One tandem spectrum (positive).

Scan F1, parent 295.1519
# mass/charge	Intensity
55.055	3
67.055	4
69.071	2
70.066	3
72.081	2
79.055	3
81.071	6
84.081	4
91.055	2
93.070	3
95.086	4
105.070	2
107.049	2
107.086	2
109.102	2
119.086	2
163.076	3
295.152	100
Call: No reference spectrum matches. No formula scored well. Small ions: 119.086 C9H11+, 109.102 C8H13+, 107.086 C8H11+, 105.070 C8H9+, 95.086 C7H11+, 93.070 C7H9+, 91.055 C7H7+, 84.081 C5H10N+, 81.071 C6H9+, 79.055 C6H7+, 72.081 C4H10N+, 70.066 C4H8N+, 69.071 C5H9+. CE 27.5.

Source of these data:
Organism listed for the study: Lycium chinense
Acquired on: Q Exactive
Project: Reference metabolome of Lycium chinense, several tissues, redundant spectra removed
